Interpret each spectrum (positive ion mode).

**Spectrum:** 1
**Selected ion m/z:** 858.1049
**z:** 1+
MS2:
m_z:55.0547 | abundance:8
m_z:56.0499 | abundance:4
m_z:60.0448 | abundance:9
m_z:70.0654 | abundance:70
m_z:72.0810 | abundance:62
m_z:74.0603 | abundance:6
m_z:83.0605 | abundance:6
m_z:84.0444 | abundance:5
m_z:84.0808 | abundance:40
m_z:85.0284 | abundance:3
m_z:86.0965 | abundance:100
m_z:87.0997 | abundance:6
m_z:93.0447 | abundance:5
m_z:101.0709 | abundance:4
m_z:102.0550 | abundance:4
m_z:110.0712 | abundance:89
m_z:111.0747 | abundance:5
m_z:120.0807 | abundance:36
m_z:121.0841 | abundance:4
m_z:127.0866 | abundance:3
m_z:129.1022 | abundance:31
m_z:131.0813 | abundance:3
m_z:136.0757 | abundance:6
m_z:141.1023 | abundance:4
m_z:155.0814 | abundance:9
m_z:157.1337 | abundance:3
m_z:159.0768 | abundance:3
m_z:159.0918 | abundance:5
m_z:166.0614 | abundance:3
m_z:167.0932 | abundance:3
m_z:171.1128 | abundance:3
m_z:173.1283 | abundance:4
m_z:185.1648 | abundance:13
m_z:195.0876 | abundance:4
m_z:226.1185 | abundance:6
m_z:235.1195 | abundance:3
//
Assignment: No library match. No formula scored well. Low-mass fragments fit 159.0918 C10H11N2+, 155.0814 C7H11N2O2+, 136.0757 C8H10NO+, 129.1022 C6H13N2O+, 120.0807 C8H10N+, 110.0712 C5H8N3+, 93.0447 C5H5N2+, 86.0965 C5H12N+, 84.0808 C5H10N+, 83.0605 C4H7N2+, 74.0603 C3H8NO+, 72.0810 C4H10N+, 70.0654 C4H8N+, 60.0448 C2H6NO+, 55.0547 C4H7+. RT = 4.3 min

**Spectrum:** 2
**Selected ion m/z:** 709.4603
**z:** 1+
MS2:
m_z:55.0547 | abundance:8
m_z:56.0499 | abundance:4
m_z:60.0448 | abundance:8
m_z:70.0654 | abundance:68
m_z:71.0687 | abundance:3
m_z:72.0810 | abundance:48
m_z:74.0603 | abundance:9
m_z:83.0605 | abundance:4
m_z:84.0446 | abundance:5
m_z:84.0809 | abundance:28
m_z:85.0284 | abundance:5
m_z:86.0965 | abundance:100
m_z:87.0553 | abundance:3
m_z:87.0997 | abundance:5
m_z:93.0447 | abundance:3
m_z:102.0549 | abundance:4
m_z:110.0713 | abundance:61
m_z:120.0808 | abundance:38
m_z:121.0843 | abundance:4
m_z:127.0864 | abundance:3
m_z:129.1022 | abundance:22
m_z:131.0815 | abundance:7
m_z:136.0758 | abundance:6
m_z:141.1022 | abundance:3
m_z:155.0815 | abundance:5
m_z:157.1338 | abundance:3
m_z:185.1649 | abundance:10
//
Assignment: Best ion formula, uncertain: C34H61N8O8+. RT = 4.3 min.
Assigned peaks: 55.0547 C4H7+; 56.0499 C3H6N+; 60.0448 C2H6NO+; 70.0654 C4H8N+; 72.0810 C4H10N+; 74.0603 C3H8NO+; 83.0605 C4H7N2+; 84.0446 C4H6NO+; 84.0809 C5H10N+; 85.0284 C4H5O2+; 86.0965 C5H12N+; 102.0549 C4H8NO2+; 110.0713 C5H8N3+; 120.0808 C8H10N+; 129.1022 C6H13N2O+; 131.0815 C5H11N2O2+; 136.0758 C8H10NO+; 155.0815 C7H11N2O2+; 185.1649 C10H21N2O+

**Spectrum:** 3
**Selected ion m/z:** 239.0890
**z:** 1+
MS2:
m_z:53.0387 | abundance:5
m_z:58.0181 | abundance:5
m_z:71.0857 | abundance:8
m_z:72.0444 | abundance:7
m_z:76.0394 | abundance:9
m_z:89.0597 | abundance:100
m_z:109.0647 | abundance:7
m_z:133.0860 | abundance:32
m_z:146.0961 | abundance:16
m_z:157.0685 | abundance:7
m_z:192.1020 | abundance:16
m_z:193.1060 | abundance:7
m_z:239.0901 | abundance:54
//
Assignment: Best ion formula, uncertain: C10H16NaO5+. Another ion of the same compound would help confirm this. RT = 0.6 min.
Assigned peaks: 53.0387 C4H5+; 71.0857 C5H11+; 89.0597 C4H9O2+; 109.0647 C7H9O+; 133.0860 C6H13O3+; 239.0901 C10H16NaO5+ precursor

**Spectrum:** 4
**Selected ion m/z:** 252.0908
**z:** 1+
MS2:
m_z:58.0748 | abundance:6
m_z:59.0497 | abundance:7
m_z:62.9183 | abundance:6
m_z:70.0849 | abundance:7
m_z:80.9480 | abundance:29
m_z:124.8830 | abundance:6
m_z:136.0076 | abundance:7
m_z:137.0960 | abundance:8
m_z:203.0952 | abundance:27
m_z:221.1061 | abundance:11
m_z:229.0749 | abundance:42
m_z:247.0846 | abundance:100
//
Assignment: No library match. No formula scored well. Low-mass fragments fit 137.0960 C9H13O+, 59.0497 C3H7O+. RT = 4.0 min

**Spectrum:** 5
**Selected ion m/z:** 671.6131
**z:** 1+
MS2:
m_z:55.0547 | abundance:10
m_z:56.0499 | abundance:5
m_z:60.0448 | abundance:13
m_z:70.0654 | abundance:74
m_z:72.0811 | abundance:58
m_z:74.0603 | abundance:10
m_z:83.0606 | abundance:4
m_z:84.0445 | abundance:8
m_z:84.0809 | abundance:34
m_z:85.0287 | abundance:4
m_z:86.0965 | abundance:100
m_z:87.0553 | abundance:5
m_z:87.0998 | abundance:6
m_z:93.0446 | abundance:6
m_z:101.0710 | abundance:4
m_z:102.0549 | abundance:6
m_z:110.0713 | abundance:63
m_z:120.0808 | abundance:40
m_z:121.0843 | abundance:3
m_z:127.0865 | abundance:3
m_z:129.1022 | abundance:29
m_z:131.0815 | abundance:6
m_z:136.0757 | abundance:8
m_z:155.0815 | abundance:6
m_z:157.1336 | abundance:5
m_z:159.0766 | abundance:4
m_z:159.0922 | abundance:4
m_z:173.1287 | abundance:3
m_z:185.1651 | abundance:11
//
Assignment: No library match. No formula scored well. Low-mass fragments fit 155.0815 C7H11N2O2+, 136.0757 C8H10NO+, 131.0815 C5H11N2O2+, 129.1022 C6H13N2O+, 120.0808 C8H10N+, 110.0713 C5H8N3+, 102.0549 C4H8NO2+, 93.0446 C5H5N2+, 86.0965 C5H12N+, 84.0809 C5H10N+, 84.0445 C4H6NO+, 74.0603 C3H8NO+, 72.0811 C4H10N+, 70.0654 C4H8N+, 60.0448 C2H6NO+, 56.0499 C3H6N+, 55.0547 C4H7+. RT = 4.3 min

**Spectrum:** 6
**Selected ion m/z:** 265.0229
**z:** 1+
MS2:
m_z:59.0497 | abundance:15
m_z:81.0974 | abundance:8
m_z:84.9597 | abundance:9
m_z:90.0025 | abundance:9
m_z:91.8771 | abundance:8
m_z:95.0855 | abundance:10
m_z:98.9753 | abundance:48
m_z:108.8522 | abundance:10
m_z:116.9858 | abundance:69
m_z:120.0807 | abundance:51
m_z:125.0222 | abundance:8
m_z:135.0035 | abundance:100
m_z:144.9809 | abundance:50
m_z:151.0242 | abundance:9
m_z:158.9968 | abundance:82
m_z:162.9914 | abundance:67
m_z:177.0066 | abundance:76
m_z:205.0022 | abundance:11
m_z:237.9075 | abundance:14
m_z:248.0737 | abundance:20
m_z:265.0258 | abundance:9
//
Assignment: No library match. No formula scored well. Precursor loses C2H4O2 to 205.0022. Low-mass fragments fit 59.0497 C3H7O+. RT = 3.0 min

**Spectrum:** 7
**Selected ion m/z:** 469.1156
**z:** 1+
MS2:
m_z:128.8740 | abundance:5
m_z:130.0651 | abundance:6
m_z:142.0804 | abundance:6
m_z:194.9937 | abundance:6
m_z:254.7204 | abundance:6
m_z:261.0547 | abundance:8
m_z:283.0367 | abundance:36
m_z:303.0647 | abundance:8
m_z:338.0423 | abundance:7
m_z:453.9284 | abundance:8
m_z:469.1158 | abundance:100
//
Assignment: Best ion formula, uncertain: C20H22N4NaO6S+. RT = 1.0 min.
Assigned peaks: 130.0651 C9H8N+; 469.1158 C20H22N4NaO6S+ precursor

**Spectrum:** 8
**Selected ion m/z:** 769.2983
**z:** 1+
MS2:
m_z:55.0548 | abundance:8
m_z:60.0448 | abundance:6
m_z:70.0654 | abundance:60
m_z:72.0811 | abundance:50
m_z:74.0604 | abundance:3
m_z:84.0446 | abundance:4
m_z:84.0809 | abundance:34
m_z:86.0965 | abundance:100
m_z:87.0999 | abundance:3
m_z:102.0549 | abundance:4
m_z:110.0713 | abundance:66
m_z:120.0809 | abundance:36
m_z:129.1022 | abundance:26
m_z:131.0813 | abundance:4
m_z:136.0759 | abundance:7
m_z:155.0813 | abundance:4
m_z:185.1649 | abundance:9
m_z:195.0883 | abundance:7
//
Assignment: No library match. No formula scored well. Low-mass fragments fit 136.0759 C8H10NO+, 129.1022 C6H13N2O+, 120.0809 C8H10N+, 110.0713 C5H8N3+, 86.0965 C5H12N+, 84.0809 C5H10N+, 72.0811 C4H10N+, 70.0654 C4H8N+, 60.0448 C2H6NO+, 55.0548 C4H7+. RT = 4.5 min

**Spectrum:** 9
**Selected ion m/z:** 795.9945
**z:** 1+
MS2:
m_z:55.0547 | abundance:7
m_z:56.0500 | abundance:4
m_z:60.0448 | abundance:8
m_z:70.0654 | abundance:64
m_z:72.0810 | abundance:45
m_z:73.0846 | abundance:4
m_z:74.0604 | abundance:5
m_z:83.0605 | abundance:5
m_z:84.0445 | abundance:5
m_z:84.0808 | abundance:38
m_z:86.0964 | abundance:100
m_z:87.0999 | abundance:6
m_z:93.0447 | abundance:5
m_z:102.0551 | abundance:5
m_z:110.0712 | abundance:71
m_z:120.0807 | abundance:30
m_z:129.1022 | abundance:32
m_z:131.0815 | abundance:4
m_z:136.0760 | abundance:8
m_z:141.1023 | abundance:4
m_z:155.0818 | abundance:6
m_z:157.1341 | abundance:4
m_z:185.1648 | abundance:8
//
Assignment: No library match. No formula scored well. Low-mass fragments fit 155.0818 C7H11N2O2+, 136.0760 C8H10NO+, 129.1022 C6H13N2O+, 120.0807 C8H10N+, 110.0712 C5H8N3+, 93.0447 C5H5N2+, 86.0964 C5H12N+, 84.0808 C5H10N+, 72.0810 C4H10N+, 70.0654 C4H8N+, 60.0448 C2H6NO+, 55.0547 C4H7+. RT = 4.4 min

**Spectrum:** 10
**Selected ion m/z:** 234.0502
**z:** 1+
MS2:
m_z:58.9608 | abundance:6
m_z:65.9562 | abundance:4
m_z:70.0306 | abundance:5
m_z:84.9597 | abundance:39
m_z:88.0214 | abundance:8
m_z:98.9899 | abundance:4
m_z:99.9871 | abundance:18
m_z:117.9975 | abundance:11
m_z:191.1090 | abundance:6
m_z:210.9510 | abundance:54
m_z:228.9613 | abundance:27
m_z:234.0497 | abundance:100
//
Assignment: Likely inorganic or metal-containing ion. RT = 3.7 min

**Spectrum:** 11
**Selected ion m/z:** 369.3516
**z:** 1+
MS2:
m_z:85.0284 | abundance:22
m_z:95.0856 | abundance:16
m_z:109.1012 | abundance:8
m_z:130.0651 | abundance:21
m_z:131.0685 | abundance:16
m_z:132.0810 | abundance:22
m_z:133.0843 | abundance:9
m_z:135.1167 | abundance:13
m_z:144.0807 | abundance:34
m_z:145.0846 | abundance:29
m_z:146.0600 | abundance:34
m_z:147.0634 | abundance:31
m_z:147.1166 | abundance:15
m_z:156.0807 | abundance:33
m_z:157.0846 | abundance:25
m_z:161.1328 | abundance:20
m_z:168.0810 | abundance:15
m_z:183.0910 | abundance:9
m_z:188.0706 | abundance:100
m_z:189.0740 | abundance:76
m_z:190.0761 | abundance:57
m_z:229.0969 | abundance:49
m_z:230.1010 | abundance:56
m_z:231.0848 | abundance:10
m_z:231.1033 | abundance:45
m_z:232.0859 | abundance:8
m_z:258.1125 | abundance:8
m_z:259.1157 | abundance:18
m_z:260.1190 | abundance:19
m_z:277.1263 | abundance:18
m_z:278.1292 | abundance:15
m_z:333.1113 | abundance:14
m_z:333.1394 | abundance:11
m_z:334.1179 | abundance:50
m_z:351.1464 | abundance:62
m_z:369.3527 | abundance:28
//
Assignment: The ion is C27H45+. This scan alone may not settle the call. Much of the strong signal is not assigned to this ion. RT = 0.7 min

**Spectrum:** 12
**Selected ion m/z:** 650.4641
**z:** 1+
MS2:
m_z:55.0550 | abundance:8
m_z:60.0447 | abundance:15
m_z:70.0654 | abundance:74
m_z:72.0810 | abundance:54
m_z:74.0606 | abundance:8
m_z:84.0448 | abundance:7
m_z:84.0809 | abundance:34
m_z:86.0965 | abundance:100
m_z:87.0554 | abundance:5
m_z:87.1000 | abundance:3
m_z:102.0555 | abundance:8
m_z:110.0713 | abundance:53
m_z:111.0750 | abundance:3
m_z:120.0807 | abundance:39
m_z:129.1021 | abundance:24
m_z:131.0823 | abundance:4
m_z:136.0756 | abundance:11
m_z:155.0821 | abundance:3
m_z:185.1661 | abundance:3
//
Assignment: Best ion formula, uncertain: C38H60N5O4+. RT = 4.3 min.
Assigned peaks: 55.0550 C4H7+; 60.0447 C2H6NO+; 70.0654 C4H8N+; 72.0810 C4H10N+; 74.0606 C3H8NO+; 84.0448 C4H6NO+; 84.0809 C5H10N+; 86.0965 C5H12N+; 87.0554 C3H7N2O+; 102.0555 C4H8NO2+; 110.0713 C5H8N3+; 120.0807 C8H10N+; 129.1021 C6H13N2O+; 136.0756 C8H10NO+

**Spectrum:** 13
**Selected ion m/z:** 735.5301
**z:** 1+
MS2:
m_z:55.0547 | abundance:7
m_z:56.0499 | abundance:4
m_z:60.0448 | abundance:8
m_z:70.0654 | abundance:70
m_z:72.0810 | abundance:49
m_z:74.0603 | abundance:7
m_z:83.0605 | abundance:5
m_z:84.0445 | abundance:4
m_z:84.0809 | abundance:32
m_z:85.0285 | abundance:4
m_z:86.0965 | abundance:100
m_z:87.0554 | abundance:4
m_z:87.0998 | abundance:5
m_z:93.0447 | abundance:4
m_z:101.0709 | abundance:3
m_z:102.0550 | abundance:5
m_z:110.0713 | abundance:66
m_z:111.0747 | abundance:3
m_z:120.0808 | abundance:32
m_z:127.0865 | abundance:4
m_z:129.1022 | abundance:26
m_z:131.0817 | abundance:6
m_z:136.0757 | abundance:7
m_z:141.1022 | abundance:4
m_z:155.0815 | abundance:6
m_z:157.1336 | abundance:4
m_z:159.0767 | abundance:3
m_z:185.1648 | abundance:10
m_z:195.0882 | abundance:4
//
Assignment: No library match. No formula scored well. Low-mass fragments fit 155.0815 C7H11N2O2+, 136.0757 C8H10NO+, 131.0817 C5H11N2O2+, 129.1022 C6H13N2O+, 120.0808 C8H10N+, 110.0713 C5H8N3+, 86.0965 C5H12N+, 84.0809 C5H10N+, 83.0605 C4H7N2+, 74.0603 C3H8NO+, 72.0810 C4H10N+, 70.0654 C4H8N+, 60.0448 C2H6NO+, 55.0547 C4H7+. RT = 4.3 min

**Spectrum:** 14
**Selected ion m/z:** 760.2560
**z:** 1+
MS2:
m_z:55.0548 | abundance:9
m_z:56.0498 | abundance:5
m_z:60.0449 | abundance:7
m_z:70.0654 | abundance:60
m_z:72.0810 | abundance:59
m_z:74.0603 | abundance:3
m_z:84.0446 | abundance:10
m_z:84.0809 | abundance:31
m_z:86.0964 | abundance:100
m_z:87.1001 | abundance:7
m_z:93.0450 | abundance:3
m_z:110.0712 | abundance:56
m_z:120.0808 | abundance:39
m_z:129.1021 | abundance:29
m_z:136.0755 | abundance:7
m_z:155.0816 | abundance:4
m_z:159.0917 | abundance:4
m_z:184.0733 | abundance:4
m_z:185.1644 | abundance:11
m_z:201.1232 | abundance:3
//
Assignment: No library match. No formula scored well. Low-mass fragments fit 136.0755 C8H10NO+, 129.1021 C6H13N2O+, 120.0808 C8H10N+, 110.0712 C5H8N3+, 86.0964 C5H12N+, 84.0809 C5H10N+, 84.0446 C4H6NO+, 72.0810 C4H10N+, 70.0654 C4H8N+, 60.0449 C2H6NO+, 55.0548 C4H7+. RT = 4.5 min

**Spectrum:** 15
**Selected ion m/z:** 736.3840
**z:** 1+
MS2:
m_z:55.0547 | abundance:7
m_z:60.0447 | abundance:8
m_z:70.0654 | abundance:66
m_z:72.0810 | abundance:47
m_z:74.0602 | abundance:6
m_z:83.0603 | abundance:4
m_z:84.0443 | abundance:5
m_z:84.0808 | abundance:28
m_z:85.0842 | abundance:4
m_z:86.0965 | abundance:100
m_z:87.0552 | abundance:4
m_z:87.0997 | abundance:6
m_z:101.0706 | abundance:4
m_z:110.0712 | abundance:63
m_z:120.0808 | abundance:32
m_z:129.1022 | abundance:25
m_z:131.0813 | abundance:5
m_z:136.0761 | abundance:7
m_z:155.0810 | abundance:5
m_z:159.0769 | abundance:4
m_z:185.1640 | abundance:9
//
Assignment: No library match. No formula scored well. Low-mass fragments fit 136.0761 C8H10NO+, 131.0813 C5H11N2O2+, 129.1022 C6H13N2O+, 120.0808 C8H10N+, 110.0712 C5H8N3+, 86.0965 C5H12N+, 84.0808 C5H10N+, 74.0602 C3H8NO+, 72.0810 C4H10N+, 70.0654 C4H8N+, 60.0447 C2H6NO+, 55.0547 C4H7+. RT = 4.4 min
